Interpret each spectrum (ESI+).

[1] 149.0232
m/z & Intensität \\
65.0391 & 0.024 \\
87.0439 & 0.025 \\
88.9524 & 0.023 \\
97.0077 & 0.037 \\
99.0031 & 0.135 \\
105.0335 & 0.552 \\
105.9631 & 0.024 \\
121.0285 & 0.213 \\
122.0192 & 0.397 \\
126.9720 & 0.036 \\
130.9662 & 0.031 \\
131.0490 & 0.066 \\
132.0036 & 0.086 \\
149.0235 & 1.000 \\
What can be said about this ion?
Ion formula C8H5O3+; adduct and structure open. This scan alone may not settle the call. Confidence 0.97. RT = 3.6 min.
Peaks:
m/z 149.0235 C8H5O3+ precursor
m/z 121.0285 C7H5O2+ (loss of CO)
m/z 105.0335 C7H5O+ (loss of CO2)
m/z 65.0391 C5H5+ (loss of C3O3)

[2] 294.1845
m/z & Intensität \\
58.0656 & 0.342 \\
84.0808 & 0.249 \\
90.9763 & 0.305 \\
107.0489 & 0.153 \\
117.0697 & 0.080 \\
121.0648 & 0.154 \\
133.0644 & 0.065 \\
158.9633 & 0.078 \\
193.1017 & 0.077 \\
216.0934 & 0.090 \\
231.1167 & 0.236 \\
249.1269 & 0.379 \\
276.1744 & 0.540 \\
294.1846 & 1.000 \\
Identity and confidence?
Tentatively E-10-Hydroxyamitriptyline, CN(C)CCC=C1c2ccccc2CC(O)c2ccccc21 (C20H23NO, [M+H]+). Likely class: Dibenzocycloheptenes. This scan alone may not settle the call. Confidence 0.64. RT = 3.6 min.
Ranked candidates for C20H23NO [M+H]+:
E-10-Hydroxyamitriptyline, CN(C)CCC=C1c2ccccc2CC(O)c2ccccc21 0.64
CN(C)CCCC1(O)c2ccccc2C=Cc2ccccc21 0.04
other 0.32
Peaks:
m/z 294.1846 C20H24NO+ precursor
m/z 276.1744 C20H22N+ (loss of H2O)
m/z 249.1269 C18H17O+ (loss of C2H7N)
m/z 231.1167 C18H15+ (loss of C2H9NO)
m/z 216.0934 C17H12+•
m/z 193.1017 C15H13+
m/z 133.0644 C9H9O+
m/z 121.0648 C8H9O+
m/z 117.0697 C9H9+
m/z 107.0489 C7H7O+
m/z 84.0808 C5H10N+
m/z 58.0656 C3H8N+

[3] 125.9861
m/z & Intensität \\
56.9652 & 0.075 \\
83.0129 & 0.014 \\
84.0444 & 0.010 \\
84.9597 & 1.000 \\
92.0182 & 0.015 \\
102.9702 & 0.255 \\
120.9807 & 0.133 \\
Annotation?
Likely calcium adduct ion: CaC3H4NO2+. Confidence 0.65. RT = 3.6 min

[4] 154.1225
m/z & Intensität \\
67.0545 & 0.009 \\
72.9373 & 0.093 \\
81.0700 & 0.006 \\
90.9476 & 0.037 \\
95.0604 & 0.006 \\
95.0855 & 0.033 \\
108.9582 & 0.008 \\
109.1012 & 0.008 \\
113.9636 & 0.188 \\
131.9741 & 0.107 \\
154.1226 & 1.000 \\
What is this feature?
Ion formula C9H16NO+; adduct and structure open. RT = 3.7 min

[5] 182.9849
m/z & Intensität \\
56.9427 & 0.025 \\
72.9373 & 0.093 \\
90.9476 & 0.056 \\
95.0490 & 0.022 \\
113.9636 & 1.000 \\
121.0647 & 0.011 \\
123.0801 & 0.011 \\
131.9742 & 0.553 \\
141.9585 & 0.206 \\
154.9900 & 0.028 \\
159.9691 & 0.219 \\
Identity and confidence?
Reads as inorganic or metal-containing ion. Confidence 0.80. RT = 3.7 min

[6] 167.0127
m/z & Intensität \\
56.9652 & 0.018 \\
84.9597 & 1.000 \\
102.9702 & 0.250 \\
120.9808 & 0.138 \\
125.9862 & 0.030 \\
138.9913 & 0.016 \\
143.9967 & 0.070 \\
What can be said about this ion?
Reads as inorganic or metal-containing ion. Confidence 0.80. RT = 3.7 min

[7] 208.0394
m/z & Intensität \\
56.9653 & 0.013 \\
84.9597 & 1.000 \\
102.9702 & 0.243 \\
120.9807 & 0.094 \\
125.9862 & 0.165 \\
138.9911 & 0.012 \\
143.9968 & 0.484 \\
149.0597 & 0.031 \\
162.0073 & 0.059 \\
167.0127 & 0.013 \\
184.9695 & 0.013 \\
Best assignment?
Likely calcium adduct ion: CaC7H10N3O2+. Confidence 0.80. RT = 3.7 min

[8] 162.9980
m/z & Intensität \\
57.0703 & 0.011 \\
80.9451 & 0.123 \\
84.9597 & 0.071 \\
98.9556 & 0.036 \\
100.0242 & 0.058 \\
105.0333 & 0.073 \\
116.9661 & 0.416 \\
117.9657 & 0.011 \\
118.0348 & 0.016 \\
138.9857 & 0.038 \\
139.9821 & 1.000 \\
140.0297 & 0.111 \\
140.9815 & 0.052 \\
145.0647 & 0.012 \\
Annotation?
Reads as inorganic or metal-containing ion. Confidence 0.80. RT = 3.7 min

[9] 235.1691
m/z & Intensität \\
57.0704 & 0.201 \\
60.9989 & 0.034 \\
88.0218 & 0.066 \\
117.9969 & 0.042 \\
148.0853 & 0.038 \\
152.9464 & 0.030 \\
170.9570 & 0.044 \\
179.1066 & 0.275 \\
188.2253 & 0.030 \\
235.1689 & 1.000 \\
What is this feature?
[M+H]+ of C15H22O2, probably 3,5-Ditert-butyl-4-hydroxybenzaldehyde, CC(C)(C)c1cc(C=O)cc(C(C)(C)C)c1O. This scan alone may not settle the call. Confidence 0.82. RT = 3.8 min.
Ranked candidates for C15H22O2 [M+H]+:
3,5-Ditert-butyl-4-hydroxybenzaldehyde, CC(C)(C)c1cc(C=O)cc(C(C)(C)C)c1O 0.82
3,5-Di-tert-butylsalicylaldehyde, CC(C)(C)c1cc(C=O)c(O)c(C(C)(C)C)c1 0.06
other 0.12
Peaks:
m/z 235.1689 C15H23O2+ precursor
m/z 179.1066 C11H15O2+ from *c1cc(C=O)cc(C(C)(C)C)c1O
m/z 57.0704 C4H9+ from *C(C)(C)C

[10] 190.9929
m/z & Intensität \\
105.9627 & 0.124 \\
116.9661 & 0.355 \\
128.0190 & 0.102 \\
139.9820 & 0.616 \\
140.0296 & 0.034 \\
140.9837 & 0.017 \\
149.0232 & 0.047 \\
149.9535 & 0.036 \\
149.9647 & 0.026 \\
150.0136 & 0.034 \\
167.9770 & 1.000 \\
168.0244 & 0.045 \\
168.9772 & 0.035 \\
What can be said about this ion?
Reads as inorganic or metal-containing ion. Confidence 0.80. RT = 3.8 min

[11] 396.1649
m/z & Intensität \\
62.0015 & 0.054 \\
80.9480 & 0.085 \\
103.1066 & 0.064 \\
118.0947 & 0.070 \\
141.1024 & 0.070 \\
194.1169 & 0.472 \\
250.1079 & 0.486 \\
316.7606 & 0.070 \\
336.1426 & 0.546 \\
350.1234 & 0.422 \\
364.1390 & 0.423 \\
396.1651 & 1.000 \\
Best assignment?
Best ion formula, uncertain: C19H26NO8+. This ion alone may not settle the call. Confidence 0.84. RT = 3.8 min.
Peaks:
m/z 396.1651 C19H26NO8+ precursor
m/z 364.1390 C18H22NO7+ (loss of CH4O)
m/z 350.1234 C17H20NO7+ (loss of C2H6O)
m/z 336.1426 C17H22NO6+ (loss of C2H4O2)
m/z 250.1079 C13H16NO4+
m/z 194.1169 C11H16NO2+
m/z 62.0015 C4N+

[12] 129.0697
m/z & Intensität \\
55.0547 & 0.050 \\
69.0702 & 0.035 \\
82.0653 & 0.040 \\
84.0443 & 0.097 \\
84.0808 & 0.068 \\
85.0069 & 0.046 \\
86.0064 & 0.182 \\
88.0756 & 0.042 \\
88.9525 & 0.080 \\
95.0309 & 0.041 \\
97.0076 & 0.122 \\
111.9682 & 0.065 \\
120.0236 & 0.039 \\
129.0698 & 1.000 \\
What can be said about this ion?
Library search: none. No confident formula. RT = 3.8 min

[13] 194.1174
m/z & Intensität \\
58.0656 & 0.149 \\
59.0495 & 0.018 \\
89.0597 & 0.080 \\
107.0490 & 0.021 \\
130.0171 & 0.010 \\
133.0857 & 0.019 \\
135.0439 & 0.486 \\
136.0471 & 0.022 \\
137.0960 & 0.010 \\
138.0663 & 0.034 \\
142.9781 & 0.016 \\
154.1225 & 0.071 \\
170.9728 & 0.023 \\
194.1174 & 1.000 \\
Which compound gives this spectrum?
Tentatively (4-carboxyphenyl)methyl-trimethylazanium, C[N+](C)(C)Cc1ccc(C(=O)O)cc1 (C11H16NO2, [M]+). Confidence 0.55. RT = 3.9 min.
Ranked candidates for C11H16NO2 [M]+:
(4-carboxyphenyl)methyl-trimethylazanium, C[N+](C)(C)Cc1ccc(C(=O)O)cc1 0.55
(3-carboxyphenyl)methyl-trimethylazanium, C[N+](C)(C)Cc1cccc(C(=O)O)c1 0.06
other 0.39
Peaks:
m/z 194.1174 C11H16NO2+ precursor
m/z 135.0439 C8H7O2+ (loss of C3H9N)
m/z 107.0490 C7H7O+ (loss of C4H9NO)
m/z 58.0656 C3H8N+

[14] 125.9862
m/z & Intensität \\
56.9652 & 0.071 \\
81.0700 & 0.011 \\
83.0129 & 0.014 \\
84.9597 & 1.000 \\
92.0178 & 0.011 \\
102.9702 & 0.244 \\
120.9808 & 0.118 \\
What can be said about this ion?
Likely calcium adduct ion: CaC3H4NO2+. Confidence 0.65. RT = 4.0 min

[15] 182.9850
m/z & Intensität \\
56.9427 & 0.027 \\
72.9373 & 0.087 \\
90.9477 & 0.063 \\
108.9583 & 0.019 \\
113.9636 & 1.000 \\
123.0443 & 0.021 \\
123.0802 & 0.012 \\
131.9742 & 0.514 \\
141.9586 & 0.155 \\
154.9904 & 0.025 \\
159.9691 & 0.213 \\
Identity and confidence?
Reads as inorganic or metal-containing ion. Confidence 0.80. RT = 4.0 min

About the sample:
Acquired on: Q Exactive
Sample: run type: standard; material: standard mix; method: C18 RP UHPLC positive, Q Exactive
Project: Neurogerm Core buffer-stored samples.
Accession: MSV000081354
